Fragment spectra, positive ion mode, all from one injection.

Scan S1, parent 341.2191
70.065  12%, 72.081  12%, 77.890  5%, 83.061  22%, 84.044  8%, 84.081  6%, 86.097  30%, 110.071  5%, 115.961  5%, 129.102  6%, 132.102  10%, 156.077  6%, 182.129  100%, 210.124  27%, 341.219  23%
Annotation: Low-mass fragments fit 132.102 C6H14NO2+, 129.102 C6H13N2O+, 110.071 C5H8N3+, 86.097 C5H12N+, 84.081 C5H10N+, 84.044 C4H6NO+, 83.061 C4H7N2+, 72.081 C4H10N+, 70.065 C4H8N+. No confident formula. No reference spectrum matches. Retention time: 2.0 min.

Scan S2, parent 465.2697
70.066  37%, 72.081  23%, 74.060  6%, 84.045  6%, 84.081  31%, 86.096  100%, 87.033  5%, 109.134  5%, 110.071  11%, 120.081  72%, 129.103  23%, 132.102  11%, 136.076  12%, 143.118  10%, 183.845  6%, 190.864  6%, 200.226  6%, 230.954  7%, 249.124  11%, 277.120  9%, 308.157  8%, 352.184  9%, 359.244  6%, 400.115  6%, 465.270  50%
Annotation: Ion formula probably C23H37N4O6+. Estimated probability 0.71. Retention time: 2.9 min.
Annotated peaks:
- 70.066 = C4H8N+
- 72.081 = C4H10N+
- 74.060 = C3H8NO+
- 84.045 = C4H6NO+
- 84.081 = C5H10N+
- 86.096 = C5H12N+
- 110.071 = C5H8N3+
- 120.081 = C8H10N+
- 129.103 = C6H13N2O+
- 132.102 = C6H14NO2+
- 136.076 = C8H10NO+
- 143.118 = C7H15N2O+
- 249.124 = C13H17N2O3+
- 465.270 = precursor

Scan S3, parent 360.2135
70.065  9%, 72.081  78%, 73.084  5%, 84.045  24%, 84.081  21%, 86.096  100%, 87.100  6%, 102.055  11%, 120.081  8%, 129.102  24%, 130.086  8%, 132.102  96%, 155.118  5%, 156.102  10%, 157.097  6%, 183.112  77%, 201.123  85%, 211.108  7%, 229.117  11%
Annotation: Tentatively Glu-Val-Leu, CC(C)CC(NC(=O)C(NC(=O)C(N)CCC(=O)O)C(C)C)C(=O)O or a related isomer (C16H29N3O6, [M+H]+). Likely class: Polypeptides. Estimated probability 0.52. Retention time: 2.1 min.
Candidates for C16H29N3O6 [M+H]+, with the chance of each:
- 0.30 Glu-Val-Ile, CCC(C)C(NC(=O)C(NC(=O)C(N)CCC(=O)O)C(C)C)C(=O)O
- 0.10 Glu-Val-Leu, CC(C)CC(NC(=O)C(NC(=O)C(N)CCC(=O)O)C(C)C)C(=O)O
- 0.60 other
Annotated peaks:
- 70.065 = C4H8N+
- 72.081 = C4H10N+
- 84.045 = C4H6NO+
- 84.081 = C5H10N+
- 86.096 = C5H12N+
- 102.055 = C4H8NO2+
- 120.081 = C8H10N+
- 129.102 = C6H13N2O+
- 130.086 = C6H12NO2+
- 132.102 = C6H14NO2+
- 155.118 = C8H15N2O+
- 156.102 = C8H14NO2+
- 157.097 = C7H13N2O2+
- 183.112 = C9H15N2O2+ (C7H15NO4 lost)
- 201.123 = C9H17N2O3+ (C7H13NO3 lost)
- 211.108 = C10H15N2O3+ (C6H15NO3 lost)
- 229.117 = C10H17N2O4+ (C6H13NO2 lost)

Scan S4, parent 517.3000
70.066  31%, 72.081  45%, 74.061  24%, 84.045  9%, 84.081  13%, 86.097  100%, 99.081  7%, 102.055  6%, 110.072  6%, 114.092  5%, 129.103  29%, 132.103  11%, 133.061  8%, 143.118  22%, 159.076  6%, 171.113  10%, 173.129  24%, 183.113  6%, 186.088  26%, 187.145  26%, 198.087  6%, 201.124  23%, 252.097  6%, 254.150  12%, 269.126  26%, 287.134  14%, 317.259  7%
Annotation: Low-mass fragments fit 171.113 C8H15N2O2+, 159.076 C6H11N2O3+, 143.118 C7H15N2O+, 129.103 C6H13N2O+, 114.092 C6H12NO+, 102.055 C4H8NO2+, 86.097 C5H12N+, 84.081 C5H10N+, 84.045 C4H6NO+, 74.061 C3H8NO+, 72.081 C4H10N+, 70.066 C4H8N+. No confident formula. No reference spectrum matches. Retention time: 2.4 min.

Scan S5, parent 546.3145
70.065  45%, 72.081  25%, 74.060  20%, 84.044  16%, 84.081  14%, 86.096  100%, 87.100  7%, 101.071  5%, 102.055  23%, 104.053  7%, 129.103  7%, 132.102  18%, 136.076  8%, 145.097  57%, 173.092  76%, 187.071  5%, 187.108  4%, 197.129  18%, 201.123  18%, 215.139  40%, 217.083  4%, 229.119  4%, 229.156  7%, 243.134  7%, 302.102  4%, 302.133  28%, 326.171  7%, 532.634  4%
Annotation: Ion C24H44N5O9+, likely [M+H]+ of C24H43N5O9; structure open. Likely class: Carboxylic acids and derivatives. Estimated probability 0.87. Retention time: 2.8 min.
Annotated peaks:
- 70.065 = C4H8N+
- 72.081 = C4H10N+
- 74.060 = C3H8NO+
- 84.044 = C4H6NO+
- 84.081 = C5H10N+
- 86.096 = C5H12N+
- 101.071 = C4H9N2O+
- 102.055 = C4H8NO2+
- 129.103 = C6H13N2O+
- 132.102 = C6H14NO2+
- 136.076 = C8H10NO+
- 145.097 = C6H13N2O2+
- 173.092 = C7H13N2O3+
- 187.071 = C7H11N2O4+
- 187.108 = C8H15N2O3+
- 197.129 = C10H17N2O2+
- 201.123 = C9H17N2O3+
- 215.139 = C10H19N2O3+
- 217.083 = C8H13N2O5+
- 229.119 = C10H17N2O4+
- 229.156 = C11H21N2O3+
- 243.134 = C11H19N2O4+
- 302.133 = C12H20N3O6+
- 326.171 = C15H24N3O5+

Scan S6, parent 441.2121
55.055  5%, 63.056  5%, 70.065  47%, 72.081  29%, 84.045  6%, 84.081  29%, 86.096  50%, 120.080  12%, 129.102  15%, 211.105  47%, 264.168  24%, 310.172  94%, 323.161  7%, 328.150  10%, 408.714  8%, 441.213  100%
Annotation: Low-mass fragments fit 129.102 C6H13N2O+, 120.080 C8H10N+, 86.096 C5H12N+, 84.081 C5H10N+, 84.045 C4H6NO+, 72.081 C4H10N+, 70.065 C4H8N+, 55.055 C4H7+. No confident formula. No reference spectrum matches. Retention time: 2.7 min.

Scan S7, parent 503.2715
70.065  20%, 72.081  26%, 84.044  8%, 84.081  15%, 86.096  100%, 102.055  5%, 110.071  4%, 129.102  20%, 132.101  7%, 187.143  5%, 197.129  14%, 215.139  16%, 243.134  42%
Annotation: Ion C22H39N4O9+, likely [M+H]+ of C22H38N4O9; structure open. Estimated probability 0.72. Retention time: 2.6 min.
Candidates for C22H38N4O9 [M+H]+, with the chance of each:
- 0.13 CC(C)CC(N)C(=O)NC(CCC(=O)O)C(=O)NC(CCC(=O)O)C(=O)NC(CC(C)C)C(=O)O
- 0.87 other
Annotated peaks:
- 70.065 = C4H8N+
- 72.081 = C4H10N+
- 84.044 = C4H6NO+
- 84.081 = C5H10N+
- 86.096 = C5H12N+
- 102.055 = C4H8NO2+
- 110.071 = C5H8N3+
- 129.102 = C6H13N2O+
- 132.101 = C6H14NO2+
- 187.143 = C9H19N2O2+
- 197.129 = C10H17N2O2+
- 215.139 = C10H19N2O3+
- 243.134 = C11H19N2O4+

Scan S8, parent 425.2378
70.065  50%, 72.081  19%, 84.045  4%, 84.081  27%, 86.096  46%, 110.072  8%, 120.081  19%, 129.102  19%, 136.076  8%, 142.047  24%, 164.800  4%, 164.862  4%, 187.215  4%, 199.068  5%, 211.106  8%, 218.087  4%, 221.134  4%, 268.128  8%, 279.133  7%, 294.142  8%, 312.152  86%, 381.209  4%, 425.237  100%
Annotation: Ion C18H34N4NaO6+, likely [M+Na]+ of C18H34N4O6; structure open. This ion alone may not settle the call. Estimated probability 0.77. Retention time: 2.8 min.
Annotated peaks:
- 70.065 = C4H8N+
- 72.081 = C4H10N+
- 84.045 = C4H6NO+
- 84.081 = C5H10N+
- 86.096 = C5H12N+
- 110.072 = C5H8N3+
- 120.081 = C8H10N+
- 129.102 = C6H13N2O+
- 136.076 = C8H10NO+
- 142.047 = C4H9NNaO3+
- 199.068 = C6H12N2NaO4+
- 211.106 = C8H16N2NaO3+
- 268.128 = C10H19N3NaO4+ (C8H15NO2 lost)
- 279.133 = C12H20N2NaO4+ (C6H14N2O2 lost)
- 294.142 = C12H21N3NaO4+ (C6H13NO2 lost)
- 312.152 = C12H23N3NaO5+ (C6H11NO lost)
- 425.237 = precursor

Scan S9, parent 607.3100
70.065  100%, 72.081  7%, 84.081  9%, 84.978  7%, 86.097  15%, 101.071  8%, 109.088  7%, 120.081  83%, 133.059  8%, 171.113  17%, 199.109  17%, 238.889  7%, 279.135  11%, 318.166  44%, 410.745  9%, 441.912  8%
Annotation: Ion C28H43N6O9+, likely [M+H]+ of C28H42N6O9; structure open. Estimated probability 0.89. Retention time: 2.5 min.
Candidates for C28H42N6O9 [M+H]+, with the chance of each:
- 0.18 CC(N)C(=O)NC(C)C(=O)NC(Cc1ccccc1)C(=O)N1CCCC1C(=O)NC(C(=O)NC(C(=O)O)C(C)O)C(C)O (in silico)
- 0.82 other
Annotated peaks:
- 70.065 = C4H8N+
- 72.081 = C4H10N+
- 84.081 = C5H10N+
- 86.097 = C5H12N+
- 101.071 = C4H9N2O+
- 120.081 = C8H10N+
- 171.113 = C8H15N2O2+
- 199.109 = C9H15N2O3+
- 318.166 = C13H24N3O6+

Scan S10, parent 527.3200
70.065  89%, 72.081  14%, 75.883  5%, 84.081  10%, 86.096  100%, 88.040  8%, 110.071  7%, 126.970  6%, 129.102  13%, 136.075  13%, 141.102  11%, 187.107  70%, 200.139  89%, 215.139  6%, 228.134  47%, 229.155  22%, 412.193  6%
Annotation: Ion C24H43N6O7+, likely [M+H]+ of C24H42N6O7; structure open. Estimated probability 0.78. Retention time: 2.8 min.
Annotated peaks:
- 70.065 = C4H8N+
- 72.081 = C4H10N+
- 84.081 = C5H10N+
- 86.096 = C5H12N+
- 88.040 = C3H6NO2+
- 110.071 = C5H8N3+
- 129.102 = C6H13N2O+
- 136.075 = C8H10NO+
- 141.102 = C7H13N2O+
- 187.107 = C8H15N2O3+
- 200.139 = C9H18N3O2+
- 215.139 = C10H19N2O3+
- 228.134 = C10H18N3O3+
- 229.155 = C11H21N2O3+

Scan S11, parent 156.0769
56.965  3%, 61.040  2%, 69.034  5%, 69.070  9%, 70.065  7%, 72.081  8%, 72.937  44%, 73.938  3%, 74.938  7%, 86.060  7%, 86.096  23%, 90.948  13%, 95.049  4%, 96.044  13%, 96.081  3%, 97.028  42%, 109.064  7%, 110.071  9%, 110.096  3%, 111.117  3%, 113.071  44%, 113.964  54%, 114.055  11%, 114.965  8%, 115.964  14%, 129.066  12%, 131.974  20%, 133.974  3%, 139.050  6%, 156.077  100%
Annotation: Ion formula probably C6H10N3O2+. Retention time: 2.7 min.

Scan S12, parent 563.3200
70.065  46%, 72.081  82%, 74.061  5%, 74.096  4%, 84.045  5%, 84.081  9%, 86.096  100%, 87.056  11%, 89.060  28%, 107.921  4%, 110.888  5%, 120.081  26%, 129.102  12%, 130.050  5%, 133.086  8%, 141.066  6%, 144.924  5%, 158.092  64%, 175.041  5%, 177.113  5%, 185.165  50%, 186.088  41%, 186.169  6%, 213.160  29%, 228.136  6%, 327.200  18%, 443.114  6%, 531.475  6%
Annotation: Ion C27H43N6O7+, likely [M+H]+ of C27H42N6O7; structure open. Estimated probability 0.90. Retention time: 2.9 min.
Annotated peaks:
- 70.065 = C4H8N+
- 72.081 = C4H10N+
- 74.061 = C3H8NO+
- 74.096 = C4H12N+
- 84.045 = C4H6NO+
- 84.081 = C5H10N+
- 86.096 = C5H12N+
- 87.056 = C3H7N2O+
- 120.081 = C8H10N+
- 129.102 = C6H13N2O+
- 130.050 = C5H8NO3+
- 141.066 = C6H9N2O2+
- 158.092 = C6H12N3O2+
- 185.165 = C10H21N2O+
- 186.088 = C7H12N3O3+
- 213.160 = C11H21N2O2+

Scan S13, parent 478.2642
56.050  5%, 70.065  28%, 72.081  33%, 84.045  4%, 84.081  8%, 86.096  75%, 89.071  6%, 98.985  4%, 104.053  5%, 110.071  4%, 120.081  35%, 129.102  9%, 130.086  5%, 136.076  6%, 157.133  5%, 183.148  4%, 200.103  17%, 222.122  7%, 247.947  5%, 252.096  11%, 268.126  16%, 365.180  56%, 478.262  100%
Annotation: Low-mass fragments fit 136.076 C8H10NO+, 129.102 C6H13N2O+, 120.081 C8H10N+, 110.071 C5H8N3+, 89.071 C3H9N2O+, 86.096 C5H12N+, 84.081 C5H10N+, 84.045 C4H6NO+, 72.081 C4H10N+, 70.065 C4H8N+, 56.050 C3H6N+. No confident formula. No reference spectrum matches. Retention time: 2.9 min.

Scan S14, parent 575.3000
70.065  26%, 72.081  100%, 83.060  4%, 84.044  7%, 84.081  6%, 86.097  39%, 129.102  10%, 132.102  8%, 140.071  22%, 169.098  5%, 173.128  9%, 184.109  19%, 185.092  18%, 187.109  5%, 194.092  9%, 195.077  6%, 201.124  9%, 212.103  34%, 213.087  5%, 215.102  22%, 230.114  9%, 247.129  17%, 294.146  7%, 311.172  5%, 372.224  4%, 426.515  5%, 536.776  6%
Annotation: Low-mass fragments fit 173.128 C8H17N2O2+, 140.071 C7H10NO2+, 132.102 C6H14NO2+, 129.102 C6H13N2O+, 86.097 C5H12N+, 84.081 C5H10N+, 84.044 C4H6NO+, 72.081 C4H10N+, 70.065 C4H8N+. No confident formula. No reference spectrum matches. Retention time: 2.6 min.

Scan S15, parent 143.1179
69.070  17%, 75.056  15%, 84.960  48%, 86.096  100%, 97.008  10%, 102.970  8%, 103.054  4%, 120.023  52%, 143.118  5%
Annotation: Ion formula probably C7H15N2O+. Possibly formed in the source. Estimated probability 0.86. Retention time: 2.7 min.
Annotated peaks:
- 69.070 = C5H9+ (C2H6N2O lost)
- 75.056 = C2H7N2O+ (C5H8 lost)
- 86.096 = C5H12N+ (C2H3NO lost)
- 143.118 = precursor

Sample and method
Species: Rattus
MS platform: Q Exactive
Preparation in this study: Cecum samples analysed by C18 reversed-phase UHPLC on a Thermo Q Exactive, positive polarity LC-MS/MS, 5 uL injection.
Sample: method: C18 reversed-phase UHPLC, Q Exactive, positive mode; material: cecum
Study: SEED - Rat Cecum
